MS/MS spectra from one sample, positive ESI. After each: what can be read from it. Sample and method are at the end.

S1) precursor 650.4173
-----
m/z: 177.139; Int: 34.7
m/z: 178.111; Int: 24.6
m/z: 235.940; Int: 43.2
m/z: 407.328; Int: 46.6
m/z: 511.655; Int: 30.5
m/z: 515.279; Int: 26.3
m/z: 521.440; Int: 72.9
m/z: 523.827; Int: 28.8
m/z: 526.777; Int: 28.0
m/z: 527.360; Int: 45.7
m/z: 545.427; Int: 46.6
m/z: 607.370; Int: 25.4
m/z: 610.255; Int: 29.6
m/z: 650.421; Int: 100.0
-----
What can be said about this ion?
No annotation. Retention time: 634 s. Collision energy 15.

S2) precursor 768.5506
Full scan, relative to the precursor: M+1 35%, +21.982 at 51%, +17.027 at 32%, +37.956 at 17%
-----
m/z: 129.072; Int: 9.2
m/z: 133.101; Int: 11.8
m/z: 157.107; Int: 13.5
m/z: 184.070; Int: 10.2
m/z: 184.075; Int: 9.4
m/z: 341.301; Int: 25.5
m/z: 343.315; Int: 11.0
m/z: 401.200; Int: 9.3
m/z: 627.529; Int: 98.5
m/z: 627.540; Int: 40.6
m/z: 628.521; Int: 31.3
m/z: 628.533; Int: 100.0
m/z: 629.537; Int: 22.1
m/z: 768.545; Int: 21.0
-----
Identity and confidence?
Composition C43H79NO8P+; not identified further. Retention time: 687 s. Collision energy 15.

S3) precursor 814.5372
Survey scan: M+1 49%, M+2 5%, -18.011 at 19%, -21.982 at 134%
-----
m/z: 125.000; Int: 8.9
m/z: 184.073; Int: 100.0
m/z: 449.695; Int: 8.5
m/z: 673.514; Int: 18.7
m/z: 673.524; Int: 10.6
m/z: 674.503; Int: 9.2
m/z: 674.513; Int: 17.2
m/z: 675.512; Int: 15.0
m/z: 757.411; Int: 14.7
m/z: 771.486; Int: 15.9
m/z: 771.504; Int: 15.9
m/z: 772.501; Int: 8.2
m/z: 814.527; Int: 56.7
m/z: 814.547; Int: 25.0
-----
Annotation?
Neutral losses: C2H8NO4P to 673.524. Retention time: 689 s. Collision energy 15.

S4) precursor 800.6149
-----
m/z: 86.096; Int: 11.8 <C5H12N+>
m/z: 124.998; Int: 5.0
m/z: 139.150; Int: 4.7
m/z: 184.074; Int: 100.0 <C5H15NO4P+>
m/z: 185.076; Int: 5.3
m/z: 186.078; Int: 5.4
m/z: 448.796; Int: 4.5
m/z: 475.286; Int: 4.5
m/z: 595.469; Int: 5.8 <C32H68O7P+>
m/z: 617.457; Int: 6.2
m/z: 740.515; Int: 4.2
m/z: 741.449; Int: 5.5
m/z: 757.426; Int: 4.5
m/z: 800.614; Int: 19.3 <C45H87NO8P+ precursor>
-----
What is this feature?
C45H87NO8P+; most likely C45H86NO8P as [M+H]+. No structure assigned. Likely class: Glycerophospholipids. The spectrum may be mixed. Retention time: 691 s. Collision energy 15.

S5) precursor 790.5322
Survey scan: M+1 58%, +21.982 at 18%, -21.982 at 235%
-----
m/z: 86.097; Int: 13.9 <C5H12N+>
m/z: 120.967; Int: 17.1
m/z: 184.073; Int: 94.8
m/z: 185.078; Int: 14.3
m/z: 627.524; Int: 12.3
m/z: 627.540; Int: 12.5
m/z: 649.501; Int: 30.2
m/z: 649.513; Int: 76.1
m/z: 650.505; Int: 11.1
m/z: 650.520; Int: 13.2
m/z: 651.526; Int: 75.4
m/z: 652.541; Int: 10.0
m/z: 747.487; Int: 39.3
m/z: 790.538; Int: 100.0 <C43H78NNaO8P+ precursor>
-----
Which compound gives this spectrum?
Tentative composition C43H78NNaO8P+. Retention time: 761 s. Collision energy 15.

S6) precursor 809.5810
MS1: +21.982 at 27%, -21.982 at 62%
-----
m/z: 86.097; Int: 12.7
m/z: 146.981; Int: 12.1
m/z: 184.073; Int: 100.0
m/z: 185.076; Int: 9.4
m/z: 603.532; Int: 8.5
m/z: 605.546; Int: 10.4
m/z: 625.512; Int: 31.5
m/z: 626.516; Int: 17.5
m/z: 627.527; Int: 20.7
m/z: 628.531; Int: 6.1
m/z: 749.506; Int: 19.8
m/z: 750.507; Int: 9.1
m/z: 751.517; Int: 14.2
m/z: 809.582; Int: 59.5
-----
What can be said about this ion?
A weak lead: PC 38:5, C46H82NO8P, [M+H]+. What was isolated is the M+1 isotope of that ion. Retention time: 803 s. Collision energy 15.

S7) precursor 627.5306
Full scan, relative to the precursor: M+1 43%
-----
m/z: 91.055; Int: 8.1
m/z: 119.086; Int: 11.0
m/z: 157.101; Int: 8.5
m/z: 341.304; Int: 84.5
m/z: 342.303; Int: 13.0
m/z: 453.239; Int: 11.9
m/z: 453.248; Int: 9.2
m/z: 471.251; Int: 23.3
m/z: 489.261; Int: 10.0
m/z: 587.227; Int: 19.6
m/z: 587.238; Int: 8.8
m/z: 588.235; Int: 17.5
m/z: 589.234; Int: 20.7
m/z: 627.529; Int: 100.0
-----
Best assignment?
Candidate ion formulas, none certain: C41H71O4+, score 0.36. Retention time: 813 s. Collision energy 15.

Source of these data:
Acquired on: Waters SYNAPT G2-S
